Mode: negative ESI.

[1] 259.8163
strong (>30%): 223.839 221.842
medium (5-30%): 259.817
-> Likely inorganic or metal-containing ion. This scan alone may not settle the call. Confidence 0.78. RT = 0.5 min Energy setting: 30.

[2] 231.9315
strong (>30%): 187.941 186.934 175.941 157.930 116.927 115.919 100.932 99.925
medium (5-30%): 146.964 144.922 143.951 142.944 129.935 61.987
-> Likely inorganic or metal-containing ion. Confidence 0.80. RT = 0.4 min Energy setting: 30.

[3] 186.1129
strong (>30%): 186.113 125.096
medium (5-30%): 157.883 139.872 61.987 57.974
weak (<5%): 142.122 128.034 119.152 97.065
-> [M-H]- of C9H17NO3; best candidate, uncertain: 9-amino-9-oxononanoic acid, NC(=O)CCCCCCCC(=O)O. Confidence 0.59. RT = 0.4 min Energy setting: 30.
Annotated peaks: 125.096: C8H13O- (loss of CH3NO2); 142.122: C8H16NO- (loss of CO2); 186.113: precursor
Structure candidates for C9H17NO3 [M-H]-, most likely first: 9-amino-9-oxononanoic acid, NC(=O)CCCCCCCC(=O)O 59%; 3-(2-amino-2-oxoethyl)-5-methylhexanoic acid, CC(C)CC(CC(N)=O)CC(=O)O 4%; other 37%

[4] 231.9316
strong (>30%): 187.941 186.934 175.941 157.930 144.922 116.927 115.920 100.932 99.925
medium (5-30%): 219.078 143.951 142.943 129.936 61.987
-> Likely inorganic or metal-containing ion. Confidence 0.80. RT = 0.4 min Energy setting: 30.

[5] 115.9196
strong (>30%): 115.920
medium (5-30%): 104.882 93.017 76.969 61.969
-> Likely inorganic or metal-containing ion. Confidence 0.65. RT = 0.5 min Energy setting: 30.

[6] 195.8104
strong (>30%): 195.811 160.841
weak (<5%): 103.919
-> Likely inorganic or metal-containing ion. This scan alone may not settle the call. Confidence 0.78. RT = 0.4 min Energy setting: 30.

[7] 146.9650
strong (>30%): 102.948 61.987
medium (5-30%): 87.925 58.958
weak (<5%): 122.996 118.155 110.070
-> Likely inorganic or metal-containing ion. Confidence 0.80. RT = 0.4 min Energy setting: 30.

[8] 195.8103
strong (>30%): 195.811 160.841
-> Likely inorganic or metal-containing ion. This scan alone may not settle the call. Confidence 0.78. RT = 0.5 min Energy setting: 30.

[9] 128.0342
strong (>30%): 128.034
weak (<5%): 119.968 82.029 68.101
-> Ion formula probably C5H6NO3-. This scan alone may not settle the call. RT = 0.5 min Energy setting: 30.

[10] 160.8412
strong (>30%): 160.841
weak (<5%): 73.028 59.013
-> Likely inorganic or metal-containing ion. This scan alone may not settle the call. Confidence 0.75. RT = 0.5 min Energy setting: 30.

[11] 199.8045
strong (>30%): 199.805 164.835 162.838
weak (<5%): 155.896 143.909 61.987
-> Likely inorganic or metal-containing ion. Confidence 0.80. RT = 0.5 min Energy setting: 30.

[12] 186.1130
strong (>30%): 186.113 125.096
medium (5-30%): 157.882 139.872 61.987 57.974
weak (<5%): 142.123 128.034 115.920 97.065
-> [M-H]- of C9H17NO3; best candidate, uncertain: 9-amino-9-oxononanoic acid, NC(=O)CCCCCCCC(=O)O. Confidence 0.59. RT = 0.3 min Energy setting: 30.
Annotated peaks: 97.065: C6H9O- (loss of C3H7NO2); 125.096: C8H13O- (loss of CH3NO2); 142.123: C8H16NO- (loss of CO2); 186.113: precursor
Structure candidates for C9H17NO3 [M-H]-, most likely first: 9-amino-9-oxononanoic acid, NC(=O)CCCCCCCC(=O)O 59%; 3-(2-amino-2-oxoethyl)-5-methylhexanoic acid, CC(C)CC(CC(N)=O)CC(=O)O 4%; other 37%

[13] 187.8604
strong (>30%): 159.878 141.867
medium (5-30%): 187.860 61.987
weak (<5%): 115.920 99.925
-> Likely inorganic or metal-containing ion. Confidence 0.80. RT = 0.4 min Energy setting: 30.

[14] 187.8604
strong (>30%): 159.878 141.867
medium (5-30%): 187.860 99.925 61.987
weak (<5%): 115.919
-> Likely inorganic or metal-containing ion. Confidence 0.80. RT = 0.5 min Energy setting: 30.

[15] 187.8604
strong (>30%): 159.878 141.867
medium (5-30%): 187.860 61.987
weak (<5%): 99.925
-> Likely inorganic or metal-containing ion. Confidence 0.80. RT = 0.4 min Energy setting: 30.

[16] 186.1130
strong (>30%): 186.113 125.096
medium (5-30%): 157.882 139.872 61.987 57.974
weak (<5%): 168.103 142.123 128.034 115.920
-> [M-H]- of C9H17NO3; best candidate, uncertain: 9-amino-9-oxononanoic acid, NC(=O)CCCCCCCC(=O)O. Confidence 0.59. RT = 0.5 min Energy setting: 30.
Annotated peaks: 125.096: C8H13O- (loss of CH3NO2); 142.123: C8H16NO- (loss of CO2); 186.113: precursor
Structure candidates for C9H17NO3 [M-H]-, most likely first: 9-amino-9-oxononanoic acid, NC(=O)CCCCCCCC(=O)O 59%; 3-(2-amino-2-oxoethyl)-5-methylhexanoic acid, CC(C)CC(CC(N)=O)CC(=O)O 4%; other 37%

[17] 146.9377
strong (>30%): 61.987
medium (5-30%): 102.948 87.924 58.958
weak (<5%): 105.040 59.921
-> Likely inorganic or metal-containing ion. This scan alone may not settle the call. Confidence 0.76. The spectrum may be mixed. RT = 0.4 min Energy setting: 30.

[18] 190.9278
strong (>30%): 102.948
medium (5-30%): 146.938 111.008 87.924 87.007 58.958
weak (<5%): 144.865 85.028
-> Likely inorganic or metal-containing ion. Confidence 0.80. RT = 0.5 min Energy setting: 30.

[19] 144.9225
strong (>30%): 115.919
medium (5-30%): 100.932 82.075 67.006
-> Likely inorganic or metal-containing ion. Confidence 0.65. RT = 0.4 min Energy setting: 30.

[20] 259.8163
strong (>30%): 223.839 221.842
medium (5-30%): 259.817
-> Likely inorganic or metal-containing ion. This scan alone may not settle the call. Confidence 0.78. RT = 0.4 min Energy setting: 30.

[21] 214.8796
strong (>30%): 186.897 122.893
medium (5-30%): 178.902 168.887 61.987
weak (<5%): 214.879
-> Likely inorganic or metal-containing ion. Confidence 0.80. RT = 0.4 min Energy setting: 30.

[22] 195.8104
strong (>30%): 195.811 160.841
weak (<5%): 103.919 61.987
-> Likely inorganic or metal-containing ion. This scan alone may not settle the call. Confidence 0.78. RT = 0.3 min Energy setting: 30.

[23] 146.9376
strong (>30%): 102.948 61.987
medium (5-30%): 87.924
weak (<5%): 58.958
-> Likely inorganic or metal-containing ion. This scan alone may not settle the call. Confidence 0.76. The spectrum may be mixed. RT = 0.5 min Energy setting: 30.

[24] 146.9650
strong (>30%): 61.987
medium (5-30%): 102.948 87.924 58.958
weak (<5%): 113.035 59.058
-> Likely inorganic or metal-containing ion. This scan alone may not settle the call. Confidence 0.67. RT = 0.5 min Energy setting: 30.

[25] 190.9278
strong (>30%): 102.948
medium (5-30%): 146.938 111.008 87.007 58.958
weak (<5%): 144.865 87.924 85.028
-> Likely inorganic or metal-containing ion. Confidence 0.80. RT = 0.4 min Energy setting: 30.

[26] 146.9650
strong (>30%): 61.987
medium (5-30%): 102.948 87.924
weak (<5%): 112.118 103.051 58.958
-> Likely inorganic or metal-containing ion. This scan alone may not settle the call. Confidence 0.65. RT = 0.5 min Energy setting: 30.

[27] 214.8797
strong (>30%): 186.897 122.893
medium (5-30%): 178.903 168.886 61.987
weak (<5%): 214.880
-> Likely inorganic or metal-containing ion. Confidence 0.80. RT = 0.5 min Energy setting: 30.

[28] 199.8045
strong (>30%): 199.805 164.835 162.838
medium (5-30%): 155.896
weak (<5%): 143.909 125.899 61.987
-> Likely inorganic or metal-containing ion. This scan alone may not settle the call. Confidence 0.77. RT = 0.3 min Energy setting: 30.

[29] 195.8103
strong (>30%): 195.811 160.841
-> Likely inorganic or metal-containing ion. This scan alone may not settle the call. Confidence 0.78. RT = 0.5 min Energy setting: 30.

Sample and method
Sample origin: Arabidopsis thaliana
Mass spectrometer: Thermo Q Exactive HF hybrid Orbitrap
Material: plant tissue
Method: HILIC amide, negative mode
Data set: Arabidopsis Nit1 knockout metabolomics
Repository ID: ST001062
